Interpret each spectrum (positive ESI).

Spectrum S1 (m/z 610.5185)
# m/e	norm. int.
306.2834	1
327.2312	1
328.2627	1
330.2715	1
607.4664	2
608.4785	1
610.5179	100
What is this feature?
Composition C38H69NNaO3+; not identified further. This ion alone may not settle the call. It comes off at 11.9 min.

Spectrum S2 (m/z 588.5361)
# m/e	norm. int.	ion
95.0848	2
306.2794	94	C20H36NO+
307.2817	24
308.2948	100	C20H38NO+
309.2990	20
310.3037	3
324.2893	30	C20H38NO2+
325.2899	4
326.3059	28	C20H40NO2+
327.3088	7
585.4912	7
586.4978	4
What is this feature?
Ion C38H70NO3+, likely [M+H]+ of C38H69NO3; structure open. It comes off at 11.9 min.
Possible structures for C38H69NO3 [M+H]+ (probability): CCCCCC=CCC=CCCCCCCCC(=O)NCCOC(=O)CCCCCCCC=CCCCCCCCC (in silico), p=0.19; none of these, p=0.81

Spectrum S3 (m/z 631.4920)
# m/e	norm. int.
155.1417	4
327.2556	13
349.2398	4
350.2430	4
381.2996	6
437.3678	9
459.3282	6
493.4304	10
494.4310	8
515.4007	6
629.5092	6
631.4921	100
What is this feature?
Best ion formula, uncertain: C37H68NaO6+. This scan alone may not settle the call. It comes off at 12.4 min.

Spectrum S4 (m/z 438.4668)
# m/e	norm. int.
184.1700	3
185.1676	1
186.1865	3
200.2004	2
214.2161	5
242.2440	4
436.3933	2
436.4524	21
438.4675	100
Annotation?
Best ion formula, uncertain: C29H60NO+. It comes off at 11.7 min.

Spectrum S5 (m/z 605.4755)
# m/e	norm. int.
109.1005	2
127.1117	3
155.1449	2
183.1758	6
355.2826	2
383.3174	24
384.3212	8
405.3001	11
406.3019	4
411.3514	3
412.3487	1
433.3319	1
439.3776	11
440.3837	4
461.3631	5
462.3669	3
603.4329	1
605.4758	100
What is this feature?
Low-mass fragments fit 127.1117 C8H15O+, 109.1005 C8H13+. No formula scored well. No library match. It comes off at 12.3 min.

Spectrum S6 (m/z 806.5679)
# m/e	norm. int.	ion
86.0961	6	C5H12N+
146.9817	98	C2H5NaO4P+
147.9844	4
164.9920	6	C2H7NaO5P+
184.0700	4
467.2471	4
601.5194	36	C39H69O4+
602.5219	15
623.5022	76
624.5034	36
625.5172	7
641.5140	6
747.4940	67	C41H73NaO8P+ loss of C3H9N
748.4940	34
749.5010	9
763.4272	4
803.5907	5
806.5682	100	C44H82NNaO8P+ (precursor)
Identity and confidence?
Best ion formula, uncertain: C44H82NNaO8P+. It comes off at 12.2 min.

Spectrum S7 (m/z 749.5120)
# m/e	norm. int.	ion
123.1168	4
148.9971	100	C2H7NaO4P+
167.0095	7
263.2354	4
467.2531	8
469.2713	9	C25H42O6P+
599.5018	4
601.5184	31
602.5229	12
603.5263	4
621.4843	10
622.4947	4
623.5017	61
624.5034	31
625.5102	5
746.4766	4
747.4923	10
749.5093	85	C41H75NaO8P+ (precursor)
What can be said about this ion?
Ion C41H75NaO8P+, likely [M+Na]+ of C41H75O8P; structure open. It comes off at 12.4 min.
Possible structures for C41H75O8P [M+Na]+ (probability): CCCCCC=CCC=CCCCCCCCC(=O)OC(COC(=O)CCCCCCCC=CCCCCCCCC)COP(=O)(O)OCC, p=0.30; CCCCCC=CCC=CCC=CCCCCCCC(=O)OC(COC(=O)CCCCCCCCCCCCCCC)COP(=O)(O)OCC, p=0.09; none of these, p=0.61

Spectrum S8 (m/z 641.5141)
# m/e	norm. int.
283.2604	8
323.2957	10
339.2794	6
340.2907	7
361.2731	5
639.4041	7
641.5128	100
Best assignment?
Best ion formula, uncertain: C39H70NaO5+. This scan alone may not settle the call. It comes off at 12.2 min.

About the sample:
Source given for the study: food metagenome
MS platform: maXis
Preparation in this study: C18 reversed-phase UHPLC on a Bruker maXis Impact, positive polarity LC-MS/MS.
Material: pistachio baklava
Setting: food
Method: maXis Impact C18 RP-UHPLC positive mode
Dataset: GFOP CMI workshop test data
Tags: CMI workshop
Repository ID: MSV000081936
